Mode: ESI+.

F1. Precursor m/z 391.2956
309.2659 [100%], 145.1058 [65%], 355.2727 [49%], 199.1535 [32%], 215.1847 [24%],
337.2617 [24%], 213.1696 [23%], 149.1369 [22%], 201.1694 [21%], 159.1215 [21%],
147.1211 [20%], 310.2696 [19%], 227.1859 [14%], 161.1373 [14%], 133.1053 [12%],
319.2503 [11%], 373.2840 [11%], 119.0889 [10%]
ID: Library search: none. No confident formula. Losses from the precursor: H2O to 373.2840, 2 H2O to 355.2727, 3 H2O to 337.2617. Eluted at 473 s.

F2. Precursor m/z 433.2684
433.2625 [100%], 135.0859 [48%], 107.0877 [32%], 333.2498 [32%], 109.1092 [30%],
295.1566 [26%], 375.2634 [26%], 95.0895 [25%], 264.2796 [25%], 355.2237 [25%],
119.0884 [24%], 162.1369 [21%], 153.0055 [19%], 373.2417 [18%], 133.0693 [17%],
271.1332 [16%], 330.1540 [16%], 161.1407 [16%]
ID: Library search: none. No confident formula. Losses from the precursor: C6H6 to 355.2237. By mass alone: 161.1407 C6H17N4O+. Eluted at 527 s.

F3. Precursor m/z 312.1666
169.0695 [100%] C9H13OS+, 141.0736 [49%] C8H13S+, 227.0754 [29%] C11H15O3S+ (C5H11N lost), 197.0647 [22%] C10H13O2S+, 199.0777 [20%] C10H15O2S+,
211.1066 [16%], 131.0526 [14%] C6H11OS+, 228.0796 [12%], 265.1428 [12%], 126.9721 [10%],
247.1258 [10%], 170.0728 [9%], 115.0577 [8%] C6H11S+, 103.0575 [8%] C5H11S+, 161.0676 [7%],
209.0532 [7%], 174.9999 [6%], 142.0782 [6%]
ID: Best ion formula, uncertain: C16H26NO3S+. (p = 0.63). Eluted at 514 s.

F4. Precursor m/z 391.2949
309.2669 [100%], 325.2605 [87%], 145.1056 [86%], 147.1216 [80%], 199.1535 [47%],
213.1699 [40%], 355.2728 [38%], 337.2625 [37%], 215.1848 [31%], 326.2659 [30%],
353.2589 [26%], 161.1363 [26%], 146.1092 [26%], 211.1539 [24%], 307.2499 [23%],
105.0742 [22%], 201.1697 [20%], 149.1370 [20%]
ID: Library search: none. No confident formula. Losses from the precursor: 2 H2O to 355.2728, 3 H2O to 337.2625. Eluted at 482 s.

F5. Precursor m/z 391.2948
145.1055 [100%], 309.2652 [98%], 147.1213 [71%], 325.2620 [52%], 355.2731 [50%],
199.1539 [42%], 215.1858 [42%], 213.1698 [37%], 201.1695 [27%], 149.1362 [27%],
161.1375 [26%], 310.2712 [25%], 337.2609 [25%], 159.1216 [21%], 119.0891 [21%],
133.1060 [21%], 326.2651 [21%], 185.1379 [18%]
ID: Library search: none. No confident formula. Losses from the precursor: 2 H2O to 355.2731, 3 H2O to 337.2609. Eluted at 480 s.

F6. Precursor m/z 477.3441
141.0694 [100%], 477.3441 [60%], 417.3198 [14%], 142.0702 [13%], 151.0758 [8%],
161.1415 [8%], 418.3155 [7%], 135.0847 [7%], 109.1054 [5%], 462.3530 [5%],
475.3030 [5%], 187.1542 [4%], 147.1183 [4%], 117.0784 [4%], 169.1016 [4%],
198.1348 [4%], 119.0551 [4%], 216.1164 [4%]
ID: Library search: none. No confident formula. Losses from the precursor: C2H4O2 to 417.3198. By mass alone: 161.1415 C6H17N4O+. Eluted at 464 s.

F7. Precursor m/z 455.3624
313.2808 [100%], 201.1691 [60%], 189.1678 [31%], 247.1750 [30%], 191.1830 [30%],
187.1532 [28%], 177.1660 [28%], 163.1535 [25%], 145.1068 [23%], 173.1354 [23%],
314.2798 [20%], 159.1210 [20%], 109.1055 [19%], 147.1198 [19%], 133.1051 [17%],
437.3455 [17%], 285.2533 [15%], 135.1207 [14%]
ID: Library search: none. No confident formula. By mass alone: 163.1535 C6H19N4O+. Eluted at 537 s.

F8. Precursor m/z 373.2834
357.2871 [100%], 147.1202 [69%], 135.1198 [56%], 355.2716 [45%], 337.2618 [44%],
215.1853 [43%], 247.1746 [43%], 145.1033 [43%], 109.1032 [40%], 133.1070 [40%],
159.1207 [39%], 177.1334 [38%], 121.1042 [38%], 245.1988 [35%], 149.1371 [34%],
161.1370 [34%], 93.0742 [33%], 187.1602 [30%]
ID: Best ion formula, uncertain: C23H37N2O2+. Some main peaks are unassigned, so the spectrum may be mixed. Eluted at 519 s.

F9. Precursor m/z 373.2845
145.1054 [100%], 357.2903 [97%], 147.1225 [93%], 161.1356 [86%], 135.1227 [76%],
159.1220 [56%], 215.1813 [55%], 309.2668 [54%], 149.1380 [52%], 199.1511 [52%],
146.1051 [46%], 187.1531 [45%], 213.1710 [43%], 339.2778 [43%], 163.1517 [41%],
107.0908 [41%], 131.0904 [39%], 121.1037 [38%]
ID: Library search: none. No confident formula. Losses from the precursor: CH2O2 + H2O to 309.2668. By mass alone: 149.1380 C5H17N4O+. Eluted at 473 s.

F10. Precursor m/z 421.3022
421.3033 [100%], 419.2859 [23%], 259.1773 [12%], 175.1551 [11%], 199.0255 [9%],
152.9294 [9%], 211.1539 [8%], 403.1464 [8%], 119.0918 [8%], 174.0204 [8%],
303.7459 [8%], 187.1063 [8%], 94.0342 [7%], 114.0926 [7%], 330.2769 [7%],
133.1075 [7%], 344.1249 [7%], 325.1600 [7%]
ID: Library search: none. No confident formula. Eluted at 554 s.

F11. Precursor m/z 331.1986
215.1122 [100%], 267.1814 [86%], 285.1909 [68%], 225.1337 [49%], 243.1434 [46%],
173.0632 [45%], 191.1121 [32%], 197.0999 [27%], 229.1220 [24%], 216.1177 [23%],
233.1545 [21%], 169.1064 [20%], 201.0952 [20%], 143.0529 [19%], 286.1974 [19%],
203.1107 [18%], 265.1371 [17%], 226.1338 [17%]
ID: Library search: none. No confident formula. Losses from the precursor: CH2O2 to 285.1909, CH2O2 + H2O to 267.1814. Eluted at 518 s.

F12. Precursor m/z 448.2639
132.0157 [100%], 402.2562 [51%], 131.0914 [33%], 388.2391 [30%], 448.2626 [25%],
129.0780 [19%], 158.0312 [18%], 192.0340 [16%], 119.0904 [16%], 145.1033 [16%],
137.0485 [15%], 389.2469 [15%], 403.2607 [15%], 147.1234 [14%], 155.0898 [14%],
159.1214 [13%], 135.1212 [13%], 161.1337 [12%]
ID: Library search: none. No confident formula. Losses from the precursor: CH2O2 to 402.2562. By mass alone: 147.1234 C5H15N4O+. Eluted at 499 s.

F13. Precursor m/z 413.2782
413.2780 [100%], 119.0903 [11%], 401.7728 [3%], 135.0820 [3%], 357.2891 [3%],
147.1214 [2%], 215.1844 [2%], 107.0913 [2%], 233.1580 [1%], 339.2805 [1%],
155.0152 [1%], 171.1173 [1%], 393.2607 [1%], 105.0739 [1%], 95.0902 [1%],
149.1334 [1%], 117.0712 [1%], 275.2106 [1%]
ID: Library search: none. No confident formula. Losses from the precursor: C2H2O3 to 339.2805. By mass alone: 149.1334 C11H17+. Eluted at 472 s.

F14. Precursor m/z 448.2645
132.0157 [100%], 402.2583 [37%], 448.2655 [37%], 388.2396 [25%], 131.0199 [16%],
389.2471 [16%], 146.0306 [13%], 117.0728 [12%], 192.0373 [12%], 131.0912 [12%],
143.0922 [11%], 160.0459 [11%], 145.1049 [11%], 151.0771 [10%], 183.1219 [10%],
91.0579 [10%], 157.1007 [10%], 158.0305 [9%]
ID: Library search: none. No confident formula. Losses from the precursor: CH2O2 to 402.2583. Eluted at 508 s.

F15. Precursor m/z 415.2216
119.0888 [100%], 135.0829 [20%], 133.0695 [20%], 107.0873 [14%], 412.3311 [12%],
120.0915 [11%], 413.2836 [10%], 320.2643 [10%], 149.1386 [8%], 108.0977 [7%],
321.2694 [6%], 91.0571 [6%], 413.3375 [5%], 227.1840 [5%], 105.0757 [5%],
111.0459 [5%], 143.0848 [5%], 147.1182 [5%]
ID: Best ion formula, uncertain: C18H31N4O7+. This spectrum alone may not be enough to confirm it. Some main peaks are unassigned, so the spectrum may be mixed. Eluted at 529 s.

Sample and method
Organism or sample type: Homo sapiens
MS platform: maXis
Study design: MS/MS data were collected from human stool samples in a time course study.
Material: stool
Method: maXis instrument, MS/MS
Title: Human Stool Study from Human Stool
Tags: Human, Time Course, Stool
